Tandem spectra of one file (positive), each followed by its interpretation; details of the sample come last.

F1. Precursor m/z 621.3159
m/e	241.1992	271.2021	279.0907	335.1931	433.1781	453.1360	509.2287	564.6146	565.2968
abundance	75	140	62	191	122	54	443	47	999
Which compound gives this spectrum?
Ion formula C33H51O7P2+; adduct and structure open. A better scan would help confirm this. Some main peaks are unassigned, so the spectrum may be mixed. Eluted at 71.3 min.

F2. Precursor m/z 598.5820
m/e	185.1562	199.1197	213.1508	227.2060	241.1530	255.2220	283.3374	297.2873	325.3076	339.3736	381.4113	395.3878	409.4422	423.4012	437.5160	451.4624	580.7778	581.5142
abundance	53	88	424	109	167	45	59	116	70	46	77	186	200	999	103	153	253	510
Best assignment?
Ion formula probably C37H76NO4+. Some main peaks are unassigned, so the spectrum may be mixed. Eluted at 71.6 min.

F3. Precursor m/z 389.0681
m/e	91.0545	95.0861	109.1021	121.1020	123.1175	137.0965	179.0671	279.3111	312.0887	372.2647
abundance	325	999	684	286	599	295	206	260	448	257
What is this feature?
By mass alone: 123.1175 C9H15+, 121.1020 C9H13+, 109.1021 C8H13+, 95.0861 C7H11+, 91.0545 C7H7+. Often a marker: 91.0545 (benzyl or tropylium); isomers are possible. No confident formula. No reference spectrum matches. Eluted at 70.8 min.

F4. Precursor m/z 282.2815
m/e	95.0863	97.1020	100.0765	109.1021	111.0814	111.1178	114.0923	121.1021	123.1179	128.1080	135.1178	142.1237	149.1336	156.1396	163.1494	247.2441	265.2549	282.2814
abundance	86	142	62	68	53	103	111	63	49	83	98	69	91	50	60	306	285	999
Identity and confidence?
Tentatively the lipid FA 18:1 amide (C18H35NO, [M+H]+). Eluted at 71.1 min.
Peak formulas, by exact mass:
  m/z 282.2814 precursor
  m/z 265.2549 C18H33O+
  m/z 247.2441 C18H31+
  m/z 156.1396 C9H18NO+
  m/z 149.1336 C11H17+
  m/z 142.1237 C8H16NO+
  m/z 135.1178 C10H15+
  m/z 128.1080 C7H14NO+
  m/z 123.1179 C9H15+
  m/z 121.1021 C9H13+
  m/z 114.0923 C6H12NO+
  m/z 111.1178 C8H15+
  m/z 111.0814 C7H11O+
  m/z 109.1021 C8H13+
  m/z 100.0765 C5H10NO+
  m/z 97.1020 C7H13+
  m/z 95.0863 C7H11+

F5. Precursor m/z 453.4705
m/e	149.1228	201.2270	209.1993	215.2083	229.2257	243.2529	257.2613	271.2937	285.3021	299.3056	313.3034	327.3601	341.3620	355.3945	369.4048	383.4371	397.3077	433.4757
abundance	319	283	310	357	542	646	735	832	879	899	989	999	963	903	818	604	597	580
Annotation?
Ion formula probably C30H61O2+. Some main peaks are unassigned, so the spectrum may be mixed. Eluted at 70.6 min.

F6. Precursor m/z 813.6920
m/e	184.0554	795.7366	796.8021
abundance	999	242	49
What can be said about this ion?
Ion formula probably C47H94N2O6P+. A better scan would help confirm this. Some main peaks are unassigned, so the spectrum may be mixed. Eluted at 71.2 min.

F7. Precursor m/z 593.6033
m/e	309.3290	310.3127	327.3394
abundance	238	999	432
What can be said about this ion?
[M+H]+ of C38H76N2O2; probably CCCCCCCCCCCCCCCCCC(=O)NCCNC(=O)CCCCCCCCCCCCCCCCC or a near isomer. Eluted at 70.8 min.
Peak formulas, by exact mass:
  m/z 327.3394 C20H43N2O+
  m/z 310.3127 C20H40NO+
  m/z 309.3290 C20H41N2+
Structure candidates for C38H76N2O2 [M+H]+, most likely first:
  CCCCCCCCCCCCCCCCCC(=O)NCCNC(=O)CCCCCCCCCCCCCCCCC (0.75)
  none of these (0.25)

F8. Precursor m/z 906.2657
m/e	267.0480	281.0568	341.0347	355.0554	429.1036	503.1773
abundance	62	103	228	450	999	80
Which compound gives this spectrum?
Reads as siloxane background ion. A better scan would help confirm this. Eluted at 70.6 min.

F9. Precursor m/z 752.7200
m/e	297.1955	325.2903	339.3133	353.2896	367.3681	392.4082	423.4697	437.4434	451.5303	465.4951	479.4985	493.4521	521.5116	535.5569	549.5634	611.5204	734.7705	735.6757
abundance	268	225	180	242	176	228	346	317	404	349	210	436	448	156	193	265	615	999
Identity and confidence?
Ion formula probably C47H94NO5+. Eluted at 71.7 min.

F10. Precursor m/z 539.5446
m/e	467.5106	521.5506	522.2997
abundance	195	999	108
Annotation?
Ion formula probably C35H71O3+. A better scan would help confirm this. Some main peaks are unassigned, so the spectrum may be mixed. Eluted at 71.3 min.

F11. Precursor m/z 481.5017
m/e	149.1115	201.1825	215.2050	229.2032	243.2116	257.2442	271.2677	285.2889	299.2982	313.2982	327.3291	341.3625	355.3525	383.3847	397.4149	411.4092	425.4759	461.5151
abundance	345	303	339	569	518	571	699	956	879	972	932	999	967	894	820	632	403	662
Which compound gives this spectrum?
Ion formula probably C32H65O2+. A better scan would help confirm this. Some main peaks are unassigned, so the spectrum may be mixed. Eluted at 71.7 min.

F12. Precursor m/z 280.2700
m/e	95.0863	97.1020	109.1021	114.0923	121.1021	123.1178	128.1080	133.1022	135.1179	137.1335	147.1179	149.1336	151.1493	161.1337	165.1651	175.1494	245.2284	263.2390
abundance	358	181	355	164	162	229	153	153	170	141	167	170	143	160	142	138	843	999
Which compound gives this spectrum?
No confident formula. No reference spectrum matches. Eluted at 72.1 min.

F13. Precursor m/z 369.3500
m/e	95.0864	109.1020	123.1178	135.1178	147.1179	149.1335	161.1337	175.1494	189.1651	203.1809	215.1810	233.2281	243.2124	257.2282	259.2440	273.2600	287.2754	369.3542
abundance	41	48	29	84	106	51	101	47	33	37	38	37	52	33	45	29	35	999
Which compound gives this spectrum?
By mass alone: 161.1337 C12H17+, 149.1335 C11H17+, 147.1179 C11H15+, 135.1178 C10H15+, 123.1178 C9H15+, 109.1020 C8H13+, 95.0864 C7H11+. Tentative formulas, best first: C22H45N2O2+ (score 0.15, explains 73%). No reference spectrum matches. Eluted at 71.4 min.

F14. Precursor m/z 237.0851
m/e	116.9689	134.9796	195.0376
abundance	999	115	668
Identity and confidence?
Likely calcium adduct ion: CaC8H21O3S+. Eluted at 71.5 min.

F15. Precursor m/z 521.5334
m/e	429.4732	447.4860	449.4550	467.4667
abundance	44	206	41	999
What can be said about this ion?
Ion formula probably C35H69O2+. This ion alone may not settle the call. Some main peaks are unassigned, so the spectrum may be mixed. Eluted at 71.2 min.

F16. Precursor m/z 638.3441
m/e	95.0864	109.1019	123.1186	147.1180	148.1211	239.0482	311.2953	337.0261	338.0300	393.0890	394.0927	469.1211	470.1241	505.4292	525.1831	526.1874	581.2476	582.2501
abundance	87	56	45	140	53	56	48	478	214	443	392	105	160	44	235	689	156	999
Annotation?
Ion formula probably C33H54NO7P2+. This ion alone may not settle the call. Some main peaks are unassigned, so the spectrum may be mixed. Eluted at 71.2 min.

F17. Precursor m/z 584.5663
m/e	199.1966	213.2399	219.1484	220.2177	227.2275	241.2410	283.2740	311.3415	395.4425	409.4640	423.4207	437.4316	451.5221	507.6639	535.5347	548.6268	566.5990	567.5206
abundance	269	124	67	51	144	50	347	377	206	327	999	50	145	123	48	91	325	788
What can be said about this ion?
Ion formula probably C36H74NO4+. Eluted at 71.1 min.

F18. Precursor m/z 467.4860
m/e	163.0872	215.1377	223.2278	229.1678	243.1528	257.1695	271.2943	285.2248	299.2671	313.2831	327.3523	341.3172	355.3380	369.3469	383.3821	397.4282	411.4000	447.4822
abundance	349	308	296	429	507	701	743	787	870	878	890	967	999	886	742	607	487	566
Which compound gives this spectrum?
Ion formula probably C31H63O2+. A better scan would help confirm this. Some main peaks are unassigned, so the spectrum may be mixed. Eluted at 71.3 min.

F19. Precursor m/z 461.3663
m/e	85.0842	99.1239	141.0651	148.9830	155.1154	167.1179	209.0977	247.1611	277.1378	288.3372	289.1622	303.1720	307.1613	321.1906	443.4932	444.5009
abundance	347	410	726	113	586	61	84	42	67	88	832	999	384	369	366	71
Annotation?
Ion formula C29H49O4+; adduct and structure open. A better scan would help confirm this. Some main peaks are unassigned, so the spectrum may be mixed. Eluted at 71.6 min.

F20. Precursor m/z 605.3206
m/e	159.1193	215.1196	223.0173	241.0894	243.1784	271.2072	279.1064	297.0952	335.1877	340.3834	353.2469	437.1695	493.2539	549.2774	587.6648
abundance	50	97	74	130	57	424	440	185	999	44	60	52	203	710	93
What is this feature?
Ion formula C33H51O6P2+; adduct and structure open. A better scan would help confirm this. Eluted at 71.9 min.

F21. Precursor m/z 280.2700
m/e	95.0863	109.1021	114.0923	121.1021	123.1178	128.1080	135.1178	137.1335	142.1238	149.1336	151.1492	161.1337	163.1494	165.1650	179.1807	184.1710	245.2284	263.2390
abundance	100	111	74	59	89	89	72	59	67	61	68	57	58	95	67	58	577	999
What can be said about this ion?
No confident formula. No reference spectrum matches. Eluted at 70.9 min.

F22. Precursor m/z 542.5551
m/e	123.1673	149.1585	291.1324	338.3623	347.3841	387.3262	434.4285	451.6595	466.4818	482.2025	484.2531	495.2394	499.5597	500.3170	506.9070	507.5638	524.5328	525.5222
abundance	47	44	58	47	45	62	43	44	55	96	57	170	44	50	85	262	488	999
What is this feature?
Ion formula probably C34H72NO3+. Eluted at 70.5 min.

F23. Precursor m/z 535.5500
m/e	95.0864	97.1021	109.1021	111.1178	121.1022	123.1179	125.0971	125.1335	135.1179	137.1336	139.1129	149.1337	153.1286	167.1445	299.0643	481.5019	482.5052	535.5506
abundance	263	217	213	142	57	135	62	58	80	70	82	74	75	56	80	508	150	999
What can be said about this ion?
Ion formula probably C36H71O2+. A better scan would help confirm this. Eluted at 71.7 min.
Peak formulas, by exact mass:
  m/z 535.5506 precursor
  m/z 481.5019 C32H65O2+
  m/z 167.1445 C11H19O+
  m/z 153.1286 C10H17O+
  m/z 149.1337 C11H17+
  m/z 139.1129 C9H15O+
  m/z 137.1336 C10H17+
  m/z 135.1179 C10H15+
  m/z 125.1335 C9H17+
  m/z 125.0971 C8H13O+
  m/z 123.1179 C9H15+
  m/z 121.1022 C9H13+
  m/z 111.1178 C8H15+
  m/z 109.1021 C8H13+
  m/z 97.1021 C7H13+
  m/z 95.0864 C7H11+
Structure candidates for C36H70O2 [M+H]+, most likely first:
  octadecyl octadec-10-enoate, CCCCCCCC=CCCCCCCCCC(=O)OCCCCCCCCCCCCCCCCCC (0.04)
  tetradecyl (Z)-docos-13-enoate, CCCCCCCCC=CCCCCCCCCCCCC(=O)OCCCCCCCCCCCCCC (0.03)
  [(Z)-docos-13-enyl] tetradecanoate, CCCCCCCCC=CCCCCCCCCCCCCOC(=O)CCCCCCCCCCCCC (0.03)
  none of these (0.90)

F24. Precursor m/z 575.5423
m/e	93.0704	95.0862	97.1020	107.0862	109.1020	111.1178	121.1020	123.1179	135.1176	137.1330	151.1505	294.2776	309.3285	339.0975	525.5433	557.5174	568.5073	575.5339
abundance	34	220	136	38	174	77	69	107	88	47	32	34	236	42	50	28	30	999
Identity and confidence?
By mass alone: 137.1330 C10H17+, 135.1176 C10H15+, 123.1179 C9H15+, 121.1020 C9H13+, 111.1178 C8H15+, 109.1020 C8H13+, 107.0862 C8H11+, 97.1020 C7H13+, 95.0862 C7H11+, 93.0704 C7H9+. Tentative formulas, best first: C33H71N2O5+ (score 0.13, explains 71%). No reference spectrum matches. Eluted at 71.9 min.

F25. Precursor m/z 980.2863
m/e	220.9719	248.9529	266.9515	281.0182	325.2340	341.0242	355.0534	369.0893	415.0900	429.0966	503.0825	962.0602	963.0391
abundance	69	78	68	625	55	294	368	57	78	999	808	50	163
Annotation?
Reads as siloxane background ion. A better scan would help confirm this. Eluted at 71.4 min.

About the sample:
Sample origin: Mus musculus
Acquired on: LTQ Orbitrap Velos
Preparation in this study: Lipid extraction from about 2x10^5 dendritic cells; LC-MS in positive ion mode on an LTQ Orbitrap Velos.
This injection: treatment: mock inoculum; method: lipidomics, positive mode, LTQ Orbitrap Velos; material: dendritic cells; time: 12 h
Study: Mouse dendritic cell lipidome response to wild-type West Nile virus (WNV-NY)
